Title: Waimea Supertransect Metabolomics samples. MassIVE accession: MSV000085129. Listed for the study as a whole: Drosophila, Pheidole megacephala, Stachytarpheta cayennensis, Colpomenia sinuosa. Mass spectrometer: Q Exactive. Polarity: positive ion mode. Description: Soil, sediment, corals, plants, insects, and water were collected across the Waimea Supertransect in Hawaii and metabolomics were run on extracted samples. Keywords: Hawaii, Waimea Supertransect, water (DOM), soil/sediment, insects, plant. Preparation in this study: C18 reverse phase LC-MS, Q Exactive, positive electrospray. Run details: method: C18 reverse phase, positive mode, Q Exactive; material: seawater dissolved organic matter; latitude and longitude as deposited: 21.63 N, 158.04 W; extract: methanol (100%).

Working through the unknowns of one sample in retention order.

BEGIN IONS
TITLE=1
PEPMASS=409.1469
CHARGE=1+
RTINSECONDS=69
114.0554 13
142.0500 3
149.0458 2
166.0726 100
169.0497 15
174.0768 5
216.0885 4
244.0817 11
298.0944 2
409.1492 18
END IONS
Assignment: By mass alone: 114.0554 C5H8NO2+. No confident formula. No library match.

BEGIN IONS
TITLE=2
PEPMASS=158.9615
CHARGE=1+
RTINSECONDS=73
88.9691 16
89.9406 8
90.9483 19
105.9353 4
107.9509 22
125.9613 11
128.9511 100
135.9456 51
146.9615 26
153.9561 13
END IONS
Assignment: Likely inorganic or metal-containing ion. (p = 0.80)

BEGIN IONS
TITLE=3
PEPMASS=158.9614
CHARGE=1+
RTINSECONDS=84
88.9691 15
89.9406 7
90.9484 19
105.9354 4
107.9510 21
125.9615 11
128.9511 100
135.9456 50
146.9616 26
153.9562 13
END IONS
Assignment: Likely inorganic or metal-containing ion. (p = 0.80)

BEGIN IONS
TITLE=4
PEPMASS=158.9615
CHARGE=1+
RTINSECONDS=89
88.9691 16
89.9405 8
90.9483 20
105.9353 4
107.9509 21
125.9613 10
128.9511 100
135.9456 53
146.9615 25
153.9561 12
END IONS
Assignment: Likely inorganic or metal-containing ion. (p = 0.80)

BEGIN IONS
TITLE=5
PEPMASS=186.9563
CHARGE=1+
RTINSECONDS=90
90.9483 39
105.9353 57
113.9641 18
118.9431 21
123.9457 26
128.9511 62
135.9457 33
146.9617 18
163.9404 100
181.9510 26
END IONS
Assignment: Likely inorganic or metal-containing ion. (p = 0.80)

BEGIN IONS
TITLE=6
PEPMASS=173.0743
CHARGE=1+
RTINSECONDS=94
90.9485 2
117.0121 24 C3H5N2OS+ (C4H8 lost)
122.0197 3
130.9666 1
132.0041 1
145.0433 71 C5H9N2OS+ (C2H4 lost)
149.9620 2
149.9791 1
150.0146 3
173.0746 100 precursor
END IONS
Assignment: C7H13N2OS+; most likely C7H12N2OS as [M+H]+. No structure assigned. (p = 0.89).
Candidates for C7H12N2OS [M+H]+, with the chance of each: 3-ethyl-2-ethylimino-1,3-thiazolidin-4-one, CCN=C1SCC(=O)N1CC, p=13% | 1,3-diethyl-2-sulfanylideneimidazolidin-4-one, CCN1CC(=O)N(CC)C1=S, p=9% | something else, p=78%

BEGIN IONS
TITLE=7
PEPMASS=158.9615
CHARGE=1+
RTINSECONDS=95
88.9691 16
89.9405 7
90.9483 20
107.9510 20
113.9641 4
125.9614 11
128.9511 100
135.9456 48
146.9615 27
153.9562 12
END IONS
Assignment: Likely inorganic or metal-containing ion. (p = 0.80)

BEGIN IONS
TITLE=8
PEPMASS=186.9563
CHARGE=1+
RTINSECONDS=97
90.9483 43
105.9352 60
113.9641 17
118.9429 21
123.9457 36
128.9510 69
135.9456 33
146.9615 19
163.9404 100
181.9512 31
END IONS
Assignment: Likely inorganic or metal-containing ion. (p = 0.80)

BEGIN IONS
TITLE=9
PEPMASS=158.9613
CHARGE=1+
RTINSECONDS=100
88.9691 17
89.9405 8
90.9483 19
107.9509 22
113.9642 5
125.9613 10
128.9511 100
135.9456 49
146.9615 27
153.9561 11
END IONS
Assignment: Likely inorganic or metal-containing ion. (p = 0.80)

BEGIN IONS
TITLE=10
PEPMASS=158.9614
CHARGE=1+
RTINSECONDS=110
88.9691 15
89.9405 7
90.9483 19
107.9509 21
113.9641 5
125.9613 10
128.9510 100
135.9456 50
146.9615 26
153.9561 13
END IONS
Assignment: Likely inorganic or metal-containing ion. (p = 0.80)

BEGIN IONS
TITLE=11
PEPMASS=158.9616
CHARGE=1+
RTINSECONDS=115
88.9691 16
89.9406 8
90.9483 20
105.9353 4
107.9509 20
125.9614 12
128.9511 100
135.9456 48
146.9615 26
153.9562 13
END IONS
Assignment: Likely inorganic or metal-containing ion. (p = 0.80)

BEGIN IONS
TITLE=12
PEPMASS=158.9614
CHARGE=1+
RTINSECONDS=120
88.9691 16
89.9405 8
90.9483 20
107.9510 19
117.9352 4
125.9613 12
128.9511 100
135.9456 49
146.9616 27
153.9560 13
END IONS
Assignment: Likely inorganic or metal-containing ion. (p = 0.80)

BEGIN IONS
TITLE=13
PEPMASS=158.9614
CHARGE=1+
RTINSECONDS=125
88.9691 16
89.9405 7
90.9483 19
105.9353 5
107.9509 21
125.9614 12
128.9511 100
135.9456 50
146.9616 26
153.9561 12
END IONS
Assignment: Likely inorganic or metal-containing ion. (p = 0.80)

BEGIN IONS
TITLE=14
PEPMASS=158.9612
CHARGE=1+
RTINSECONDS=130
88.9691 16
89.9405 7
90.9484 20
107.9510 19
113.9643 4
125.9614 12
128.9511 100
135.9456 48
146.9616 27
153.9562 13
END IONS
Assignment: Likely inorganic or metal-containing ion. (p = 0.80)

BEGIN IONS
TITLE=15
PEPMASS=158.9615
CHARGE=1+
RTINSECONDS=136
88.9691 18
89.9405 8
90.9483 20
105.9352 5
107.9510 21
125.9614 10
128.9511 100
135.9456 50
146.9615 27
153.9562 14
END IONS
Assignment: Likely inorganic or metal-containing ion. (p = 0.80)

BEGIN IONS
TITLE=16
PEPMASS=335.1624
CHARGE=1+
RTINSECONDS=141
215.1179 3
229.1346 7 C14H17N2O+
257.1290 14 C15H17N2O2+ (C2H6O3 lost)
285.1238 20 C16H17N2O3+ (CH6O2 lost)
289.1210 3
289.1546 10 C16H21N2O3+ (CH2O2 lost)
303.1345 4 C16H19N2O4+ (CH4O lost)
317.1133 8
317.1494 69 C17H21N2O4+ (H2O lost)
335.1605 100 precursor
END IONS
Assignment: C17H23N2O5+; most likely C17H22N2O5 as [M+H]+. No structure assigned. (p = 0.84)

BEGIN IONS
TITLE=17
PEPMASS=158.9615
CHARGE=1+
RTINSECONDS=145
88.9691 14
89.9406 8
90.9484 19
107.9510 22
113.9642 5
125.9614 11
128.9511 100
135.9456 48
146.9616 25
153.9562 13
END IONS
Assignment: Likely inorganic or metal-containing ion. (p = 0.80)

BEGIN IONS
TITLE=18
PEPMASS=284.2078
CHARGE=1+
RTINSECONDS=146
89.0604 80 C4H9O2+
97.0290 6 C5H5O2+
133.0863 67 C6H13O3+
151.0969 7 C6H15O4+
156.1023 7 C8H14NO2+
177.1130 11
195.1234 5 C8H19O5+ (C4H11NO lost)
210.0889 5
239.1494 100 C10H23O6+ (C2H7N lost)
266.1397 5
END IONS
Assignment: Tentatively 3,6,9,12,15-Pentaoxaheptadecan-1-ol, CCOCCOCCOCCOCCOCCO (C12H26O6, [M+NH4]+). (p = 0.53).
Candidates for C12H26O6 [M+NH4]+, with the chance of each: 3,6,9,12,15-Pentaoxaheptadecan-1-ol, CCOCCOCCOCCOCCOCCO, p=53% | something else, p=47%

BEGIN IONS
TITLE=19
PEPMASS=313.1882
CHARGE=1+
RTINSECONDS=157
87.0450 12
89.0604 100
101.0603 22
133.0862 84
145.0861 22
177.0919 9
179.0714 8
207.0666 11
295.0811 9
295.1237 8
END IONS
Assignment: By mass alone: 101.0603 C5H9O2+, 89.0604 C4H9O2+, 87.0450 C4H7O2+. Commonly read as 89.0604 (polyethylene glycol unit), though other structures fit. No confident formula. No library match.

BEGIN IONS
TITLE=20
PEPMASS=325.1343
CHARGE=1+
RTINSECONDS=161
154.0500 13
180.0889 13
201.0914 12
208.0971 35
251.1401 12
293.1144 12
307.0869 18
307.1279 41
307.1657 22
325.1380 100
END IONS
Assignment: No confident formula. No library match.

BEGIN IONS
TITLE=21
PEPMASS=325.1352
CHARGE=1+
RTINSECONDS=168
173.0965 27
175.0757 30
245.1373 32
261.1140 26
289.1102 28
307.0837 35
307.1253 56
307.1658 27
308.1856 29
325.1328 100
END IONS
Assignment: Losses from the precursor: H2O to 307.1253. No confident formula. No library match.

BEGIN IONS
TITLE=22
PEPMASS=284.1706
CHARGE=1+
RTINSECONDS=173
87.0447 3
89.0604 17 C4H9O2+
103.0395 3
103.0759 2
117.0551 100 C5H9O3+
131.0705 2
133.0862 16 C6H13O3+
161.0811 5
207.1231 2
267.1442 18 C11H23O7+ (NH3 lost)
END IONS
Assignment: Tentatively COC(=O)COCCOCCOCCOCCO (C11H22O7, [M+NH4]+). (p = 0.69).
Candidates for C11H22O7 [M+NH4]+, with the chance of each: COC(=O)COCCOCCOCCOCCO, p=69% | something else, p=31%

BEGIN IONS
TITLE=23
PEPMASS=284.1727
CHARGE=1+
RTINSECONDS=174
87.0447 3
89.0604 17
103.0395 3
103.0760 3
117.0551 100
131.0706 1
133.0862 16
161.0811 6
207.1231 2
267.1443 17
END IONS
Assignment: By mass alone: 89.0604 C4H9O2+. Commonly read as 89.0604 (polyethylene glycol unit), though other structures fit. No confident formula. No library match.

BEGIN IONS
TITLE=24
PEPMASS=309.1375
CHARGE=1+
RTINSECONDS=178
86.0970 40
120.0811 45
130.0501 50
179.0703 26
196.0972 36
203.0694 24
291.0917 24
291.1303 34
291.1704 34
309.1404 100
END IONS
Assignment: By mass alone: 120.0811 C8H10N+, 86.0970 C5H12N+. Commonly read as 120.0811 (phenylalanine immonium), 86.0970 (leucine or isoleucine immonium), though other structures fit. No confident formula. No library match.

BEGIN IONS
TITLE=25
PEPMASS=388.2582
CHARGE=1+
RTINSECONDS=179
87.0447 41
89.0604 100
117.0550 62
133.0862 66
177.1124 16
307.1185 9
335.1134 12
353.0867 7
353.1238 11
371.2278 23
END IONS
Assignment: By mass alone: 117.0550 C5H9O3+, 89.0604 C4H9O2+, 87.0447 C4H7O2+. Commonly read as 89.0604 (polyethylene glycol unit), though other structures fit. No confident formula. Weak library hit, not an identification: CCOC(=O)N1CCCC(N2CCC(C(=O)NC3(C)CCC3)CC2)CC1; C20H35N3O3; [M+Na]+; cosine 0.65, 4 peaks.

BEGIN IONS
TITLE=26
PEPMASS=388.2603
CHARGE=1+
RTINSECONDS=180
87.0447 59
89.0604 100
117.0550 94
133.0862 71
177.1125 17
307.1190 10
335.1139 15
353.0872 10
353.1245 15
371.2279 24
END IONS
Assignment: By mass alone: 117.0550 C5H9O3+, 89.0604 C4H9O2+, 87.0447 C4H7O2+. Commonly read as 89.0604 (polyethylene glycol unit), though other structures fit. Candidate ion formulas, none certain: C20H39NO4P+, score 0.12. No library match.

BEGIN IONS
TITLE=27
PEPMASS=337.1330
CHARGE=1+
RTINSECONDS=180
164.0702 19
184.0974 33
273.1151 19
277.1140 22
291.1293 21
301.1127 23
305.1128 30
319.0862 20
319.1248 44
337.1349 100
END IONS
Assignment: Losses from the precursor: 2 H2O to 301.1127, CH2O2 to 291.1293. No confident formula. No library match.

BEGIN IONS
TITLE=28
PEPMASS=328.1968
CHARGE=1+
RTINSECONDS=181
87.0447 2
89.0604 27 C4H9O2+ (*CCOCCO)
103.0395 2
103.0759 1
117.0550 100 C5H9O3+
131.0705 2
133.0862 15 C6H13O3+ (*CCOCCOCCO)
161.0810 7 C7H13O4+
177.1123 5 C8H17O4+ (*CCOCCOCCOCCO)
311.1702 13 C13H27O8+ (NH3 lost)
END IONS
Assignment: Likely COC(=O)COCCOCCOCCOCCOCCO (C13H26O8, [M+NH4]+). Class: Carboxylic acids and derivatives. (p = 0.73).
Candidates for C13H26O8 [M+NH4]+, with the chance of each: COC(=O)COCCOCCOCCOCCOCCO, p=73% | something else, p=27%

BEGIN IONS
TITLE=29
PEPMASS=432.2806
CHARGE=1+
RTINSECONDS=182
87.0448 5 C4H7O2+
89.0603 100 C4H9O2+ (*CCOCCO)
131.0705 2
133.0862 69 C6H13O3+ (*CCOCCOCCO)
177.1123 18 C8H17O4+ (*CCOCCOCCOCCO)
221.1384 3
283.1743 1
327.2013 2
371.2273 2
415.2542 19 C18H39O10+ (NH3 lost)
END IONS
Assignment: Likely Nonaethylene glycol, OCCOCCOCCOCCOCCOCCOCCOCCOCCO (C18H38O10, [M+NH4]+). (p = 0.88).
Candidates for C18H38O10 [M+NH4]+, with the chance of each: Nonaethylene glycol, OCCOCCOCCOCCOCCOCCOCCOCCOCCO, p=88% | something else, p=12%

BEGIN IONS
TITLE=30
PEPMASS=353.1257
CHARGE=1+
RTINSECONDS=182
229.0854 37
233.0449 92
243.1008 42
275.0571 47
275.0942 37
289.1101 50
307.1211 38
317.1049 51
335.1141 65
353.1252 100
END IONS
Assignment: Losses from the precursor: 2 H2O to 317.1049, CH2O2 to 307.1211, CH2O2 + H2O to 289.1101. Candidate ion formulas, none certain: C18H17N4O4+, score 0.15. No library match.
